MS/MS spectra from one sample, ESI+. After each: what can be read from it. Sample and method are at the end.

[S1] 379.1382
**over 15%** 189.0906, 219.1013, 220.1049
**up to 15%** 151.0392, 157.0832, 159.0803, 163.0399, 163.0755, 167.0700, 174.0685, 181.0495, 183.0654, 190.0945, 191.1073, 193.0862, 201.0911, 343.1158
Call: Ion formula probably C19H23O8+. Confidence 0.58. Elutes at 545 s.
Assigned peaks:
- 167.0700: C9H11O3+
- 181.0495: C9H9O4+
- 189.0906: C12H13O2+
- 193.0862: C11H13O3+
- 219.1013: C13H15O3+
- 343.1158: C19H19O6+ (loss of 2 H2O)

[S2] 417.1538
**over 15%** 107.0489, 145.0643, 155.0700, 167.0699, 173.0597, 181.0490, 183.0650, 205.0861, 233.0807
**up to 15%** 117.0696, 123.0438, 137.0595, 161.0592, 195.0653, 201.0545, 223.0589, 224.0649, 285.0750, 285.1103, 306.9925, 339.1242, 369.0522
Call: C22H25O8+; most likely C22H24O8 as [M+H]+. No structure assigned. Confidence 0.82. Elutes at 555 s.
Assigned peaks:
- 107.0489: C7H7O+
- 117.0696: C9H9+
- 123.0438: C7H7O2+
- 137.0595: C8H9O2+
- 145.0643: C10H9O+
- 155.0700: C8H11O3+
- 161.0592: C10H9O2+
- 167.0699: C9H11O3+
- 173.0597: C11H9O2+
- 181.0490: C9H9O4+
- 183.0650: C9H11O4+
- 195.0653: C10H11O4+
- 201.0545: C12H9O3+
- 205.0861: C12H13O3+
- 223.0589: C11H11O5+
- 233.0807: C13H13O4+
- 285.0750: C16H13O5+
- 285.1103: C17H17O4+
- 339.1242: C20H19O5+ (loss of C2H6O3)

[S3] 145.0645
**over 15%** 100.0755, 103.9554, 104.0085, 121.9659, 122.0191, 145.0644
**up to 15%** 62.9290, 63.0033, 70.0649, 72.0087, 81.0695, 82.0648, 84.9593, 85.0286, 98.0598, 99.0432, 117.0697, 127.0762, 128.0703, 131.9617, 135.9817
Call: Ion formula probably C10H9O+. This spectrum alone may not be enough to confirm it. Much of the strong signal is not assigned to this ion. Elutes at 548 s.

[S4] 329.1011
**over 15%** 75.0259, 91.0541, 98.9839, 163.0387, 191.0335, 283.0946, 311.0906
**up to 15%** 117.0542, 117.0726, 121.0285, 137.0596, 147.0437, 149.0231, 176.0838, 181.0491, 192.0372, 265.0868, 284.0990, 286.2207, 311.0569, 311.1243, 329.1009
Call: C18H17O6+; most likely C18H16O6 as [M+H]+. No structure assigned. Confidence 0.80. Elutes at 561 s.
Assigned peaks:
- 91.0541: C7H7+
- 121.0285: C7H5O2+
- 137.0596: C8H9O2+
- 147.0437: C9H7O2+
- 149.0231: C8H5O3+
- 163.0387: C9H7O3+
- 181.0491: C9H9O4+
- 191.0335: C10H7O4+
- 283.0946: C17H15O4+ (loss of CH2O2)
- 311.0906: C18H15O5+ (loss of H2O)
- 329.1009: C18H17O6+ precursor

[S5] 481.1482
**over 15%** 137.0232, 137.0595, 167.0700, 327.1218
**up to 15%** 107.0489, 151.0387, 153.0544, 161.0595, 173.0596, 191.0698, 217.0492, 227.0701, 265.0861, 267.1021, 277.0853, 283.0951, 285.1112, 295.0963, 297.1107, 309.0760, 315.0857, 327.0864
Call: C26H25O9+; most likely C26H24O9 as [M+H]+. No structure assigned. This scan alone may not settle the call. Confidence 0.87. Elutes at 553 s.
Assigned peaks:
- 137.0232: C7H5O3+
- 137.0595: C8H9O2+
- 151.0387: C8H7O3+
- 153.0544: C8H9O3+
- 161.0595: C10H9O2+
- 167.0700: C9H11O3+
- 173.0596: C11H9O2+
- 265.0861: C17H13O3+
- 277.0853: C18H13O3+
- 285.1112: C17H17O4+
- 295.0963: C18H15O4+
- 297.1107: C18H17O4+
- 309.0760: C18H13O5+
- 315.0857: C17H15O6+
- 327.1218: C19H19O5+

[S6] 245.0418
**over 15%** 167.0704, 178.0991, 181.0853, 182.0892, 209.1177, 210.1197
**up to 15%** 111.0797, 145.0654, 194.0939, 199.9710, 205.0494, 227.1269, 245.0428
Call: Ion formula probably C11H10NaO5+. This ion alone may not settle the call. Elutes at 551 s.

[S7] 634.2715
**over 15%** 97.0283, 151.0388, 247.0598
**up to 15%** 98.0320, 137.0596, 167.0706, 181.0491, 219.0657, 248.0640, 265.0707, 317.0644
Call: Tentative formulas, best first: C28H44NO15+ 0.55. Top candidate: [M+NH4]+ of C28H40O15. Under C28H44NO15+: main product ions: 265.0707 C13H13O6+, 247.0598 C13H11O5+, 181.0491 C9H9O4+, 151.0388 C8H7O3+, 97.0283 C5H5O2+. Elutes at 543 s.

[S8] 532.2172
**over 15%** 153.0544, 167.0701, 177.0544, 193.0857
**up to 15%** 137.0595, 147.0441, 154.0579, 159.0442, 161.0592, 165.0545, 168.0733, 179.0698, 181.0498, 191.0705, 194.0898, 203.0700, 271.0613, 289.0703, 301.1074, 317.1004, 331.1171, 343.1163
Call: Ion formula probably C27H34NO10+. This ion alone may not settle the call. Confidence 0.80. Elutes at 553 s.
Assigned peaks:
- 137.0595: C8H9O2+
- 153.0544: C8H9O3+
- 167.0701: C9H11O3+
- 177.0544: C10H9O3+
- 179.0698: C10H11O3+
- 191.0705: C11H11O3+
- 193.0857: C11H13O3+
- 289.0703: C15H13O6+
- 317.1004: C17H17O6+
- 343.1163: C19H19O6+

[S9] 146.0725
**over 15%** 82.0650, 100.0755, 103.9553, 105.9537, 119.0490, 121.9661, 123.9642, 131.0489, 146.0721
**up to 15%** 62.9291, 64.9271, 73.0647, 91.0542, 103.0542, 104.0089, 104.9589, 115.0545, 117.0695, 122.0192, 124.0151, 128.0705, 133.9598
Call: By mass alone: 117.0695 C9H9+, 103.0542 C8H7+, 91.0542 C7H7+, 82.0650 C5H8N+. Elutes at 558 s.

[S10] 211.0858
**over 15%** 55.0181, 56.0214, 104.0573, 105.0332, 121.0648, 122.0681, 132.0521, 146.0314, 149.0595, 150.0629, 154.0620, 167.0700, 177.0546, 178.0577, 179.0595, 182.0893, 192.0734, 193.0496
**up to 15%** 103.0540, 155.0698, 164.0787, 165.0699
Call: By mass alone: 103.0540 C8H7+, 55.0181 C3H3O+. Elutes at 559 s.

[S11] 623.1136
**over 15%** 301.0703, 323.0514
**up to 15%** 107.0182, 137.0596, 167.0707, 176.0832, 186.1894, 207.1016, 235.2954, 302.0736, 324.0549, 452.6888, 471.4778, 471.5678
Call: Tentative formulas, best first: C32H24NaO12+ 0.09. Elutes at 565 s.

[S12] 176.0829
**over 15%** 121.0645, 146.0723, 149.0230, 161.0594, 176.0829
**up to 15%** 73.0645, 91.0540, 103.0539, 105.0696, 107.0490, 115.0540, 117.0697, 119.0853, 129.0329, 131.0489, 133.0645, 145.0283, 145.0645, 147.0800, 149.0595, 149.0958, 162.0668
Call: Mass differences fit CH2O to 146.0723. By mass alone: 117.0697 C9H9+, 105.0696 C8H9+. Elutes at 562 s.

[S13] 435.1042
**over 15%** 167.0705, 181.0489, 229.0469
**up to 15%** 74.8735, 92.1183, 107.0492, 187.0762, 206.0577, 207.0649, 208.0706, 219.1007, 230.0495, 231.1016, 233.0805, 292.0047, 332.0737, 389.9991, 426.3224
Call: Ion formula probably C24H19O8+. This scan alone may not settle the call. Much of the strong signal is not assigned to this ion. Elutes at 566 s.

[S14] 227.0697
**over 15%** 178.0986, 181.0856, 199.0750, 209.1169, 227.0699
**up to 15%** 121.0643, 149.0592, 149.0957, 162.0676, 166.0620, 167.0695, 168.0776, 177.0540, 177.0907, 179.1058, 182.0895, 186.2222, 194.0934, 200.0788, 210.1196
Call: The ion is C14H11O3+. This scan alone may not settle the call. Much of the strong signal is not assigned to this ion. Elutes at 560 s.

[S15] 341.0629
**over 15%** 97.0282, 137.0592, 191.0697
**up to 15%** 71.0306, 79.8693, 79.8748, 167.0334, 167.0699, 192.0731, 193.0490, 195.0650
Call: C16H14NaO7+; most likely C16H14O7 as [M+Na]+. No structure assigned. This ion alone may not settle the call. Confidence 0.89. Elutes at 545 s.
Assigned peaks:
- 97.0282: C5H5O2+
- 137.0592: C8H9O2+
- 167.0334: C8H7O4+
- 167.0699: C9H11O3+
- 191.0697: C11H11O3+

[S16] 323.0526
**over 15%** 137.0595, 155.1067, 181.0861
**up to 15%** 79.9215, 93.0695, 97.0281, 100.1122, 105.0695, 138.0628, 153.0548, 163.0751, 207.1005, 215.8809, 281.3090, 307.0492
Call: Ion formula probably C16H12NaO6+. This ion alone may not settle the call. Confidence 0.54. Elutes at 559 s.
Assigned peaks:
- 97.0281: C5H5O2+
- 137.0595: C8H9O2+

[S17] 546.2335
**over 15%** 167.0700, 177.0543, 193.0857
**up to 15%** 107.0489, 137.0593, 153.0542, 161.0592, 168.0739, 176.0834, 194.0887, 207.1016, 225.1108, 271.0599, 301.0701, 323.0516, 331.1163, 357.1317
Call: Ion formula probably C28H36NO10+. Confidence 0.64. Elutes at 565 s.
Assigned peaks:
- 107.0489: C7H7O+
- 161.0592: C10H9O2+
- 167.0700: C9H11O3+
- 177.0543: C10H9O3+
- 193.0857: C11H13O3+
- 207.1016: C12H15O3+
- 331.1163: C18H19O6+

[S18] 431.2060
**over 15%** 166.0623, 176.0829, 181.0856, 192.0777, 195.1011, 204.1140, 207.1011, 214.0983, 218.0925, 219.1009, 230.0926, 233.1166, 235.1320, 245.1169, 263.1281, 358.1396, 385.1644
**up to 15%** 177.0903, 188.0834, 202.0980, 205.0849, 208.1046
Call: C24H31O7+; most likely C24H30O7 as [M+H]+. No structure assigned. Confidence 0.84. Elutes at 563 s.
Assigned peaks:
- 166.0623: C9H10O3+•
- 176.0829: C11H12O2+•
- 177.0903: C11H13O2+
- 181.0856: C10H13O3+
- 192.0777: C11H12O3+•
- 195.1011: C11H15O3+
- 202.0980: C13H14O2+•
- 204.1140: C13H16O2+•
- 205.0849: C12H13O3+
- 207.1011: C12H15O3+
- 214.0983: C14H14O2+•
- 218.0925: C13H14O3+•
- 219.1009: C13H15O3+
- 230.0926: C14H14O3+•
- 233.1166: C14H17O3+
- 235.1320: C14H19O3+
- 245.1169: C15H17O3+
- 263.1281: C15H19O4+
- 358.1396: C20H22O6+•
- 385.1644: C22H25O6+ (loss of C2H6O)

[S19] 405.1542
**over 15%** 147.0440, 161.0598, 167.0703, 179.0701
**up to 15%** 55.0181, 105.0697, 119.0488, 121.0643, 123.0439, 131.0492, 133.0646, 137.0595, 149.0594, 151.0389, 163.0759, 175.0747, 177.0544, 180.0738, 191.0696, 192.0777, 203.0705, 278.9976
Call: C21H25O8+; most likely C21H24O8 as [M+H]+. No structure assigned. Confidence 0.86. Elutes at 551 s.
Chance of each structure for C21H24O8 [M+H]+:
- COc1cc(C=CC=O)ccc1OC(CO)C(O)c1cc(OC)c(O)c(OC)c1: 30%
- Nitidanin, COc1cc(C2Oc3cc(C=CCO)cc(OC)c3OC2CO)cc(OC)c1O: 24%
- C=CC(O)c1cc(OC)c2c(c1)OC(c1cc(OC)c(O)c(OC)c1)C(CO)O2: 3%
- other: 43%
Assigned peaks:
- 119.0488: C8H7O+
- 133.0646: C9H9O+
- 147.0440: C9H7O2+
- 161.0598: C10H9O2+
- 167.0703: C9H11O3+
- 177.0544: C10H9O3+
- 179.0701: C10H11O3+
- 203.0705: C12H11O3+

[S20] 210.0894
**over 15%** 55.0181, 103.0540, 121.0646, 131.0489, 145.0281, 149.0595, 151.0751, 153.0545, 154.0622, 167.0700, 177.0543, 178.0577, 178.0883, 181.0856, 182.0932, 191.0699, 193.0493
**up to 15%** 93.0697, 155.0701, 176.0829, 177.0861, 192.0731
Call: Mass differences fit CO to 182.0932. By mass alone: 103.0540 C8H7+, 93.0697 C7H9+, 55.0181 C3H3O+. Tentative formulas, best first: C7H17NO4P+ 0.10. Elutes at 564 s.

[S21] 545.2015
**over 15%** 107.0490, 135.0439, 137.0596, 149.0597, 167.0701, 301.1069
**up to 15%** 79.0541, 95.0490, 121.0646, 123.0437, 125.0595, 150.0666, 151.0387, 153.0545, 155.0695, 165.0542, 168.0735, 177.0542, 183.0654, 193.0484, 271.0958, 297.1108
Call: C28H33O11+; most likely C28H32O11 as [M+H]+. No structure assigned. Confidence 0.77. Elutes at 544 s.
Assigned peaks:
- 79.0541: C6H7+
- 107.0490: C7H7O+
- 121.0646: C8H9O+
- 125.0595: C7H9O2+
- 135.0439: C8H7O2+
- 137.0596: C8H9O2+
- 149.0597: C9H9O2+
- 151.0387: C8H7O3+
- 153.0545: C8H9O3+
- 167.0701: C9H11O3+
- 301.1069: C17H17O5+

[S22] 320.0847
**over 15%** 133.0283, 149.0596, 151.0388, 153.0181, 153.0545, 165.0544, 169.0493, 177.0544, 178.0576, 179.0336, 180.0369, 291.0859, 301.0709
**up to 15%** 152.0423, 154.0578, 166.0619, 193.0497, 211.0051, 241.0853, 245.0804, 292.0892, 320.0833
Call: Tentative formulas, best first: C12H15N3NaO6+ 0.13. Elutes at 542 s.

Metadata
Listed for the study as a whole: Aspergillaceae sp., Meruliaceae sp.
Instrument: Q Exactive Plus
Extract: 50/50 methanol/water
Material: unwetted wood shavings
Study: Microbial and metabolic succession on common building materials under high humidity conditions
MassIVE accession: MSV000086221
